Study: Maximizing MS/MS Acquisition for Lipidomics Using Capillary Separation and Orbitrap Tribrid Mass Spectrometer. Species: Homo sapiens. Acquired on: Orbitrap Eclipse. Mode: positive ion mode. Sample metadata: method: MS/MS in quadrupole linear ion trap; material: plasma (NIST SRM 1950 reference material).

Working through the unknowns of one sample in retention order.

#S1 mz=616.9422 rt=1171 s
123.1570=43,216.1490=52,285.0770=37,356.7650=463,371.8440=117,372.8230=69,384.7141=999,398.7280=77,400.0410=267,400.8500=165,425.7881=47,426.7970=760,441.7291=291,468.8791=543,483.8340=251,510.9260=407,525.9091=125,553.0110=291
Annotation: Likely inorganic or metal-containing ion. Estimated probability 0.65.

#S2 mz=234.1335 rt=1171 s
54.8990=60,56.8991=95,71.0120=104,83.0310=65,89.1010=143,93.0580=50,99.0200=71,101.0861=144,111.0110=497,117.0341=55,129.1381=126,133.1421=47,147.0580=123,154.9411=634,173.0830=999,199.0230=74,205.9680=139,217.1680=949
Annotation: Formula: undetermined. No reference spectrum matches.

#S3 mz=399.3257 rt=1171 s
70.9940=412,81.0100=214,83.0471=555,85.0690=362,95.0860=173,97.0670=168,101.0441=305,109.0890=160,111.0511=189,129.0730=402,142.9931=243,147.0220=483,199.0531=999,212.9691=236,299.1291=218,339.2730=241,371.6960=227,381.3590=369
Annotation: Ion formula probably C27H43O2+. Some main peaks are unassigned, so the spectrum may be mixed.

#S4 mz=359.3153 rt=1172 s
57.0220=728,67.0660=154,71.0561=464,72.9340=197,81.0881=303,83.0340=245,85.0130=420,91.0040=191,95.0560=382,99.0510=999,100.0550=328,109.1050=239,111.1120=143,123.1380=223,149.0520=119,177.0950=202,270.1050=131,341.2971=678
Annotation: Ion formula C21H43O4+; adduct and structure open. A better scan would help confirm this. Some main peaks are unassigned, so the spectrum may be mixed.

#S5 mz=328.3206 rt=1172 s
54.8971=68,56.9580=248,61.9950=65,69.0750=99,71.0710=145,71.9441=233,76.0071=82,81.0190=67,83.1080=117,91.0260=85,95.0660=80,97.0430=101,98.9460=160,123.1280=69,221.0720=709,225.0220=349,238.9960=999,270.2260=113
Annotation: Ion formula probably C20H42NO2+. Some main peaks are unassigned, so the spectrum may be mixed.

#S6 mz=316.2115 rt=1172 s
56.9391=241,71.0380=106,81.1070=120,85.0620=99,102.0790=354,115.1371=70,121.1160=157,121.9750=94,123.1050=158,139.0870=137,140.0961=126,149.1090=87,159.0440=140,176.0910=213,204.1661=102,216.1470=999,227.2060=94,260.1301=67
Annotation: Ion formula probably C16H30NO5+. A better scan would help confirm this.

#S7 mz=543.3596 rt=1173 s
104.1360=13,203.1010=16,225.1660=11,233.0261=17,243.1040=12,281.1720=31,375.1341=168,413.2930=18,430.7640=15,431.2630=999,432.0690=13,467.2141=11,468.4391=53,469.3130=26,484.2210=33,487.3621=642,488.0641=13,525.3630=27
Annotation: Ion formula probably C33H52O4P+. A better scan would help confirm this. Some main peaks are unassigned, so the spectrum may be mixed.

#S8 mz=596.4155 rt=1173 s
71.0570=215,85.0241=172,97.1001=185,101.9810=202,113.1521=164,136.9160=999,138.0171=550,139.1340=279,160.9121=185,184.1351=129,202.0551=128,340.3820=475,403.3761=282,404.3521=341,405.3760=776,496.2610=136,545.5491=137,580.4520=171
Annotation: Ion formula probably C33H58NO8+.

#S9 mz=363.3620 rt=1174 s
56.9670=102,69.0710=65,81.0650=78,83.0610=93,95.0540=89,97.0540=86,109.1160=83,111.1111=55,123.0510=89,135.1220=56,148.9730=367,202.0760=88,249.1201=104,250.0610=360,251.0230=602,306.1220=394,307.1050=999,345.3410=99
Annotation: Ion formula probably C25H47O+. This ion alone may not settle the call. Some main peaks are unassigned, so the spectrum may be mixed.

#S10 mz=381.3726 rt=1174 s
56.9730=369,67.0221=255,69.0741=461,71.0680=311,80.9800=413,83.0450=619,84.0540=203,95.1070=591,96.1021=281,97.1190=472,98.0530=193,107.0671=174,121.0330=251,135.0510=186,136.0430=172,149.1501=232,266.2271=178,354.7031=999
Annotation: Ion formula C25H49O2+; adduct and structure open. A better scan would help confirm this. Some main peaks are unassigned, so the spectrum may be mixed.

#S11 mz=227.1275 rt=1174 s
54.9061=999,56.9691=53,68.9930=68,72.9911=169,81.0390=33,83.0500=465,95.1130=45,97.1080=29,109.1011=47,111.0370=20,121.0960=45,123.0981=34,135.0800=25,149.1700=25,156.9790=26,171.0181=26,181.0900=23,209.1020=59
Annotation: Ion formula probably C12H19O4+. A better scan would help confirm this.

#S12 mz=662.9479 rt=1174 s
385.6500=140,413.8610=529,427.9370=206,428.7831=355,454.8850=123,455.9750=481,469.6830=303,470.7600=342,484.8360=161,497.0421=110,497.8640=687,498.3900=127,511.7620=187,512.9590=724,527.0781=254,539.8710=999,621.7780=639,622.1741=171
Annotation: Likely inorganic or metal-containing ion. Estimated probability 0.65.

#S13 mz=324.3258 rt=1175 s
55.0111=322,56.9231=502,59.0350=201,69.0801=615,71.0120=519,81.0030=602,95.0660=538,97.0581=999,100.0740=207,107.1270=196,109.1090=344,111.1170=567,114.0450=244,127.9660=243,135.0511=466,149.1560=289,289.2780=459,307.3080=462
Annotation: Formula: undetermined. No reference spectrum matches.

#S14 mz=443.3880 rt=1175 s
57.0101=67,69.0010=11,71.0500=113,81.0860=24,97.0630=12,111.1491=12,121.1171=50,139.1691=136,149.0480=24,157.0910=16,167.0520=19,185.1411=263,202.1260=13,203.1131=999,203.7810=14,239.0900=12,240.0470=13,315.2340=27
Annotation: Ion formula probably C30H51O2+. A better scan would help confirm this. Some main peaks are unassigned, so the spectrum may be mixed.

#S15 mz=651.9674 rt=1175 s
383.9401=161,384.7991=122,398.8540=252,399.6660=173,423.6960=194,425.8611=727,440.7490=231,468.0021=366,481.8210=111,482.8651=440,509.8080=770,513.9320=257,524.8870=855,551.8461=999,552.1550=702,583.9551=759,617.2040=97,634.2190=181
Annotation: Likely inorganic or metal-containing ion. Estimated probability 0.65.
